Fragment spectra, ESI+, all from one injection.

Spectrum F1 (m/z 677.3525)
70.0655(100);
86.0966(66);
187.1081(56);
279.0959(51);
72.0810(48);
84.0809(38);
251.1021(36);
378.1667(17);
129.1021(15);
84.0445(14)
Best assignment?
Low-mass fragments fit 129.1021 C6H13N2O+, 86.0966 C5H12N+, 84.0809 C5H10N+, 84.0445 C4H6NO+, 72.0810 C4H10N+, 70.0655 C4H8N+. Possible markers: 86.0966 (leucine or isoleucine immonium), 84.0809 (lysine or pipecolate immonium), 70.0655 (proline immonium). Retention time: 2.9 min.

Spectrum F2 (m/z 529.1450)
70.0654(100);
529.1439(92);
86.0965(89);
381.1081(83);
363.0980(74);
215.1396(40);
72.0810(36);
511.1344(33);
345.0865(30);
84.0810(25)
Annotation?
Mass differences fit H2O to 511.1344. Formula candidates: C25H25N2O11+ (score 0.79, explains 93%). If C25H25N2O11+: peaks explained: 511.1344 C25H23N2O10+, 381.1081 C20H17N2O6+, 363.0980 C20H15N2O5+, 345.0865 C20H13N2O4+, 86.0965 C5H12N+, 84.0810 C5H10N+, 72.0810 C4H10N+, 70.0654 C4H8N+. Retention time: 3.0 min.

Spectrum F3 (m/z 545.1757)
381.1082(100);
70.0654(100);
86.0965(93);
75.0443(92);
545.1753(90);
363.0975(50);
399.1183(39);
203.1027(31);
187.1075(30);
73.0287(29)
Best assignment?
Mass differences fit C6H10O4 to 399.1183. Formula candidates: C26H29N2O11+ (score 0.74, explains 97%). If right, neutral C26H28N2O11, [M+H]+. If C26H29N2O11+: fragment formulas: 399.1183 C20H19N2O7+, 381.1082 C20H17N2O6+, 363.0975 C20H15N2O5+, 203.1027 C8H15N2O4+, 187.1075 C8H15N2O3+, 86.0965 C5H12N+, 75.0443 C3H7O2+, 73.0287 C3H5O2+, 70.0654 C4H8N+. Retention time: 3.0 min.

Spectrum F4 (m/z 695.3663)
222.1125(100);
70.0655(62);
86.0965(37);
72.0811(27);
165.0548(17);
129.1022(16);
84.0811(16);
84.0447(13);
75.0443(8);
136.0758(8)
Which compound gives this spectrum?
Tentatively NCCCN(CCCCN(CCCNC(=O)CCc1ccc(O)c(O)c1)C(=O)CCc1ccc(O)c(O)c1)C(=O)CCc1ccc(O)c(O)c1 or a related isomer (C37H50N4O9, [M+H]+). Retention time: 3.0 min.
Annotated peaks: 70.0655: C4H8N+ | 72.0811: C4H10N+ | 75.0443: C3H7O2+ | 84.0447: C4H6NO+ | 84.0811: C5H10N+ | 86.0965: C5H12N+ | 129.1022: C6H13N2O+ | 136.0758: C8H10NO+ | 165.0548: C9H9O3+ | 222.1125: C12H16NO3+
Candidates for C37H50N4O9 [M+H]+, with the chance of each: NCCCN(CCCCN(CCCNC(=O)CCc1ccc(O)c(O)c1)C(=O)CCc1ccc(O)c(O)c1)C(=O)CCc1ccc(O)c(O)c1, p=21% | O=C(CCc1ccc(O)c(O)c1)NCCCNCCCCN(CCCNC(=O)CCc1ccc(O)c(O)c1)C(=O)CCc1ccc(O)c(O)c1 (in silico), p=12% | NCCCNCCCCNCCC(C(=O)CCc1ccc(O)c(O)c1)N(C(=O)CCc1ccc(O)c(O)c1)C(=O)CCc1ccc(O)c(O)c1, p=4% | other, p=63%

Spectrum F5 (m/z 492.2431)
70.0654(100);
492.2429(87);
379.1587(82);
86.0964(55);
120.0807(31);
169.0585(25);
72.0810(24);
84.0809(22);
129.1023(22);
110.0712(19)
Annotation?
C21H35N5NaO7+; most likely C21H35N5O7 as [M+Na]+. No structure assigned. This scan alone may not settle the call. Retention time: 3.0 min.
Annotated peaks: 70.0654: C4H8N+ | 72.0810: C4H10N+ | 84.0809: C5H10N+ | 86.0964: C5H12N+ | 110.0712: C5H8N3+ | 120.0807: C8H10N+ | 129.1023: C6H13N2O+ | 169.0585: C5H10N2NaO3+ | 379.1587: C15H24N4NaO6+ | 492.2429: precursor

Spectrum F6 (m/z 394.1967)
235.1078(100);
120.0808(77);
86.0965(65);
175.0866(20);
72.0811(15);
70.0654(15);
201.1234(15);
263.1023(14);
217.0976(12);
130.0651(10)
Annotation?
C19H28N3O6+; most likely C19H27N3O6 as [M+H]+. No structure assigned. Likely class: Polypeptides. Retention time: 3.0 min.
Annotated peaks: 70.0654: C4H8N+ | 72.0811: C4H10N+ | 86.0965: C5H12N+ | 120.0808: C8H10N+ | 130.0651: C9H8N+ | 175.0866: C10H11N2O+ | 201.1234: C9H17N2O3+ | 217.0976: C12H13N2O2+ | 235.1078: C12H15N2O3+ | 263.1023: C13H15N2O4+
Candidates for C19H27N3O6 [M+H]+, with the chance of each: Asp-Phe-Ile, CCC(C)C(NC(=O)C(Cc1ccccc1)NC(=O)C(N)CC(=O)O)C(=O)O, p=17% | Asp-Ile-Phe, CCC(C)C(NC(=O)C(N)CC(=O)O)C(=O)NC(Cc1ccccc1)C(=O)O, p=4% | other, p=79%

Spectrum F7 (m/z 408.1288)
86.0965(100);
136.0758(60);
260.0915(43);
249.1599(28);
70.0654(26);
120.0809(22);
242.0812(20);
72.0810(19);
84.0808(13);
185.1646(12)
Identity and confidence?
Low-mass fragments fit 136.0758 C8H10NO+, 120.0809 C8H10N+, 86.0965 C5H12N+, 84.0808 C5H10N+, 72.0810 C4H10N+, 70.0654 C4H8N+. Possible markers: 136.0758 (tyrosine immonium), 120.0809 (phenylalanine immonium), 86.0965 (leucine or isoleucine immonium). Retention time: 3.0 min.

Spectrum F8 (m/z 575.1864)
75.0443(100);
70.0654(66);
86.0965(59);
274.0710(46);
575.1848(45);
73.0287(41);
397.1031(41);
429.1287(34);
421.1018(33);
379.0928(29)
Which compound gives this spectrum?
Mass differences fit C6H10O4 to 429.1287. Formula candidates: C27H31N2O12+ (score 0.55, explains 90%). If right, neutral C27H30N2O12, [M+H]+. If C27H31N2O12+: peaks explained: 429.1287 C21H21N2O8+, 397.1031 C20H17N2O7+, 379.0928 C20H15N2O6+, 274.0710 C14H12NO5+, 86.0965 C5H12N+, 75.0443 C3H7O2+, 73.0287 C3H5O2+, 70.0654 C4H8N+. Retention time: 3.0 min.

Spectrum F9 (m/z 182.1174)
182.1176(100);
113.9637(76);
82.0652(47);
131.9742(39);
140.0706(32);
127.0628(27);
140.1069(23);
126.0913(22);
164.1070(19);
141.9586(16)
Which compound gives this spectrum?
Composition C10H16NO2+; not identified further. Retention time: 3.0 min.
Annotated peaks: 82.0652: C5H8N+ | 126.0913: C7H12NO+ loss of C3H4O | 140.0706: C7H10NO2+ loss of C3H6 | 140.1069: C8H14NO+ loss of C2H2O | 164.1070: C10H14NO+ loss of H2O | 182.1176: precursor
Candidates for C10H15NO2 [M+H]+, with the chance of each: 2,5-dimethyl-4-(1-pyrrolidinyl)-3(2h)-furanone, CC1=C(N2CCCC2)C(=O)C(C)O1, p=19% | CC(=O)C12OC1CCC1CCC2N1, p=3% | other, p=78%

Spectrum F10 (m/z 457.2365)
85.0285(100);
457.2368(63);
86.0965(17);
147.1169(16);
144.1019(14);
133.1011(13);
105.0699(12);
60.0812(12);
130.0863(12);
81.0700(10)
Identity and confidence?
Tentative composition C22H37N2O6S+. Retention time: 3.0 min.
Annotated peaks: 60.0812: C3H10N+ | 81.0700: C6H9+ | 85.0285: C4H5O2+ | 86.0965: C5H12N+ | 105.0699: C8H9+ | 130.0863: C6H12NO2+ | 133.1011: C10H13+ | 144.1019: C7H14NO2+ | 147.1169: C11H15+ | 457.2368: precursor

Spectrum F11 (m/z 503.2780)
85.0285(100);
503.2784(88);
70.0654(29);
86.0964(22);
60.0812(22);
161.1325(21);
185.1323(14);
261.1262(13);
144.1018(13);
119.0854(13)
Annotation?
Low-mass fragments fit 161.1325 C12H17+, 144.1018 C7H14NO2+, 119.0854 C9H11+, 86.0964 C5H12N+, 85.0285 C4H5O2+, 70.0654 C4H8N+, 60.0812 C3H10N+. Possible markers: 86.0964 (leucine or isoleucine immonium), 85.0285 (the acylcarnitine marker), 70.0654 (proline immonium). Formula candidates: C24H43N2O7S+ (score 0.26, explains 100%). Retention time: 3.0 min.

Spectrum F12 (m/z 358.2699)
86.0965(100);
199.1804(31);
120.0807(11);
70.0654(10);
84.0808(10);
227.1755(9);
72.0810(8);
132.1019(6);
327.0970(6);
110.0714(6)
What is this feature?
C18H36N3O4+; most likely C18H35N3O4 as [M+H]+. No structure assigned. Retention time: 3.0 min.
Annotated peaks: 70.0654: C4H8N+ | 72.0810: C4H10N+ | 84.0808: C5H10N+ | 86.0965: C5H12N+ | 110.0714: C5H8N3+ | 120.0807: C8H10N+ | 132.1019: C6H14NO2+ | 199.1804: C11H23N2O+ | 227.1755: C12H23N2O2+
Candidates for C18H35N3O4 [M+H]+, with the chance of each: Leu-leu-leu, CC(C)CC(N)C(=O)NC(CC(C)C)C(=O)NC(CC(C)C)C(=O)O, p=15% | Ile-Ile-Ile, CCC(C)C(N)C(=O)NC(C(=O)NC(C(=O)O)C(C)CC)C(C)CC, p=4% | other, p=81%

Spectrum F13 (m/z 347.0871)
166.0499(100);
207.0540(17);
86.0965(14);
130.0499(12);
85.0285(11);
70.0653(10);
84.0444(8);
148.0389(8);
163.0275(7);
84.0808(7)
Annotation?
Low-mass fragments fit 130.0499 C5H8NO3+, 86.0965 C5H12N+, 85.0285 C4H5O2+, 84.0808 C5H10N+, 84.0444 C4H6NO+, 70.0653 C4H8N+. Retention time: 3.0 min.

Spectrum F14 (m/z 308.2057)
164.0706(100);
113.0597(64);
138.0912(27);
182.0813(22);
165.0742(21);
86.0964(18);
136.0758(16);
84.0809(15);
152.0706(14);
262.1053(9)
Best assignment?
Low-mass fragments fit 138.0912 C8H12NO+, 136.0758 C8H10NO+, 86.0964 C5H12N+, 84.0809 C5H10N+. Possible markers: 136.0758 (tyrosine immonium), 86.0964 (leucine or isoleucine immonium), 84.0809 (lysine or pipecolate immonium). Formula candidates: C14H30NO6+ (score 0.13, explains 74%). Retention time: 3.1 min.

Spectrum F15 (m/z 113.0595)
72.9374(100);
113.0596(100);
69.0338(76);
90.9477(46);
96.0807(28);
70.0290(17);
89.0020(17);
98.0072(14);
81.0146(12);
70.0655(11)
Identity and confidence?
Low-mass fragments fit 70.0290 C3H4NO+, 69.0338 C4H5O+. Retention time: 3.1 min.

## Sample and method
Source: Homo sapiens
Instrument: Q Exactive
Preparation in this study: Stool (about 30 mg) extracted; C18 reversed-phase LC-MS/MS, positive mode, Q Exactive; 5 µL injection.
This injection: method: C18 reversed-phase, positive mode, Q Exactive; clinical group: inflammatory bowel disease; material: feces
Dataset: SEED - Hyperbaric
Repository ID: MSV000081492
